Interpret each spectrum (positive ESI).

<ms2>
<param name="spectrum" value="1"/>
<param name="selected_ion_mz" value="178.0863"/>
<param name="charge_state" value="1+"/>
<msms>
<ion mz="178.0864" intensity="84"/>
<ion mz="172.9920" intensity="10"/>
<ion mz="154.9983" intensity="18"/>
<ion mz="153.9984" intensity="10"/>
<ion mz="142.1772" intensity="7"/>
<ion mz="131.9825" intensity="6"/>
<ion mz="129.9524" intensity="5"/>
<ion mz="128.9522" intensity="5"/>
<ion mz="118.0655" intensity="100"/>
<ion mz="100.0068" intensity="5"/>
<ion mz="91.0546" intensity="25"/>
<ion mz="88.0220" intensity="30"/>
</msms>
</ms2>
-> Ion formula C10H12NO2+; adduct and structure open. A better scan would help confirm this. Retention time: 181 s.
Peak assignments: 91.0546 C7H7+ (C3H5NO2 lost) | 118.0655 C8H8N+ (C2H4O2 lost) | 178.0864 C10H12NO2+ (precursor)

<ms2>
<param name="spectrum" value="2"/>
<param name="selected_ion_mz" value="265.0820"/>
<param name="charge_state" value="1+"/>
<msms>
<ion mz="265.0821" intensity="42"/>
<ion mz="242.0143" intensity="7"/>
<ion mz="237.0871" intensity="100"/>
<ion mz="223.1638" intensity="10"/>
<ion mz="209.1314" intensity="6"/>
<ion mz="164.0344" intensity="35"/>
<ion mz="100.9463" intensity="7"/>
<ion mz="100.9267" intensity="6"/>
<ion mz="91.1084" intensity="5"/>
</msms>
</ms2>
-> Best ion formula, uncertain: C12H13N2O5+. Retention time: 196 s.
Peak assignments: 164.0344 C8H6NO3+ | 237.0871 C11H13N2O4+ (CO lost) | 265.0821 C12H13N2O5+ (precursor)

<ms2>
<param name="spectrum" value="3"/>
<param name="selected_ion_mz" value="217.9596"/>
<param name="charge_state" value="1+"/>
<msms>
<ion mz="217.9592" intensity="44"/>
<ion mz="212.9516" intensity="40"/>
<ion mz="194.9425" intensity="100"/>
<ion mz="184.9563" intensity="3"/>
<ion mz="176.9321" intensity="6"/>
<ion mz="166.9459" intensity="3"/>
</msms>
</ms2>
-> Likely inorganic or metal-containing ion. Retention time: 65 s.

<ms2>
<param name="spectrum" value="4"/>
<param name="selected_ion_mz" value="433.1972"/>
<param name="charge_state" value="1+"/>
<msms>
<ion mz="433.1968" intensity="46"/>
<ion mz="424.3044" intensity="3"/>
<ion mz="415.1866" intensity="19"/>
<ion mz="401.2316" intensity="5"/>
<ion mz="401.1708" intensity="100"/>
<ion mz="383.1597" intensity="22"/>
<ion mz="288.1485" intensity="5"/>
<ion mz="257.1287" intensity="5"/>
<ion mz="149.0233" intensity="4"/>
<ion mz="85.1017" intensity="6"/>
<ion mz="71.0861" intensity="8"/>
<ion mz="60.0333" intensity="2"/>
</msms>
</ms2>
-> Best ion formula, uncertain: C22H29N2O7+. Retention time: 196 s.
Possible structures for C22H28N2O7 [M+H]+ (probability): COC12CCC(NC(CC(=O)O)C(=O)O)C3Oc4c(O)ccc5c4C31CCN(C)C2C5, p=0.12 | COC(=O)C1C(CO)C2Cn3c(ccc(C=CC(=O)O)c3=O)C1N2CC1CCOCC1 (in silico), p=0.05 | not listed, p=0.83
Peak assignments: 71.0861 C5H11+ | 85.1017 C6H13+ | 149.0233 C8H5O3+ | 257.1287 C15H17N2O2+ | 383.1597 C21H23N2O5+ (CH6O2 lost) | 401.1708 C21H25N2O6+ (CH4O lost) | 415.1866 C22H27N2O6+ (H2O lost) | 433.1968 C22H29N2O7+ (precursor)

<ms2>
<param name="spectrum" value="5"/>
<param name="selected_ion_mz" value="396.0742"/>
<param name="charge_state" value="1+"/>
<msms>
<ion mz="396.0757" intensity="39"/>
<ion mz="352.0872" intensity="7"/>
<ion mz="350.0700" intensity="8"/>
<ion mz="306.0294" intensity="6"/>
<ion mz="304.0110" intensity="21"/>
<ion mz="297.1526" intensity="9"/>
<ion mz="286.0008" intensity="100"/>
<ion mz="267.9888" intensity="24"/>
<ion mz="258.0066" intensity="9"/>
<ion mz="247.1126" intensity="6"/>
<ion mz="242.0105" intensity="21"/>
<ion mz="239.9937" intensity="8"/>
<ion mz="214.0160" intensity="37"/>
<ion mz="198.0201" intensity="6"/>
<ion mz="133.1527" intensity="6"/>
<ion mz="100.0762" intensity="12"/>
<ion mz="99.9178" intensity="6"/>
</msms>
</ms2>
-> Tentative formulas, best first: C19H15N3O5P+, score 0.10. Small ions: 100.0762 C5H10NO+. Retention time: 198 s.

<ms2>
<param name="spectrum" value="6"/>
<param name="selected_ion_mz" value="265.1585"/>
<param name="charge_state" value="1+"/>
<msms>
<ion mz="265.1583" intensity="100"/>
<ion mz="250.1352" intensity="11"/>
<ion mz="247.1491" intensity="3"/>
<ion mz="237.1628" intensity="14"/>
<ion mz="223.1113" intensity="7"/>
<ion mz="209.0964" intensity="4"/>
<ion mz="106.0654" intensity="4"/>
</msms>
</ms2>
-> C19H21O+; most likely C19H20O as [M+H]+. No structure assigned. Retention time: 124 s.
Possible structures for C19H22O2 [M+H-H2O]+ (probability): Miltirone, CC(C)C1=Cc2ccc3c(c2C(=O)C1=O)CCCC3(C)C, p=0.18 | not listed, p=0.82
Peak assignments: 209.0964 C15H13O+ (C4H8 lost) | 223.1113 C16H15O+ (C3H6 lost) | 247.1491 C19H19+ (H2O lost) | 250.1352 C18H18O+• | 265.1583 C19H21O+ (precursor)

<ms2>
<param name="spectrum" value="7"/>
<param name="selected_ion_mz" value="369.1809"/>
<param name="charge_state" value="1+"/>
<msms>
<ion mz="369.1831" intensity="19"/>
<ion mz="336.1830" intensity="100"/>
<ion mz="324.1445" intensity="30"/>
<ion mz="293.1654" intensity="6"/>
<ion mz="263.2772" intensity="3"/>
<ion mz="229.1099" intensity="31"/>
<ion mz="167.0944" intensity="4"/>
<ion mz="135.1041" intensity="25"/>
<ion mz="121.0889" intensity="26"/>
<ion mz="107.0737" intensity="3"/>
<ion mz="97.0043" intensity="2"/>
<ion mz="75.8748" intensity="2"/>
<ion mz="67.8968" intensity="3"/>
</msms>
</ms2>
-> Best ion formula, uncertain: C21H25N2O4+. Retention time: 181 s.

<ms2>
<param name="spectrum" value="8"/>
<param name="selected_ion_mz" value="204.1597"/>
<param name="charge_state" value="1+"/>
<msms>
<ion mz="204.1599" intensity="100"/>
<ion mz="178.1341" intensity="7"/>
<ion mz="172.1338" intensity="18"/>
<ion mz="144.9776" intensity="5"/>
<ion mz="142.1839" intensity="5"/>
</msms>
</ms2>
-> Ion formula C10H22NO3+; adduct and structure open. A better scan would help confirm this. Retention time: 37 s.
Peak assignments: 172.1338 C9H18NO2+ (CH4O lost) | 204.1599 C10H22NO3+ (precursor)

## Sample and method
Acquired on: Q Exactive HF
Preparation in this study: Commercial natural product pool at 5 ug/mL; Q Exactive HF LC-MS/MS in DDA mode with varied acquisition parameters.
Sample metadata: material: commercial natural products pool; method: DDA, NCE 20; dose: 5 ug/mL
Dataset: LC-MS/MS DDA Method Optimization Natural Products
Keywords: Natural compounds, Parameters, DDA
Accession: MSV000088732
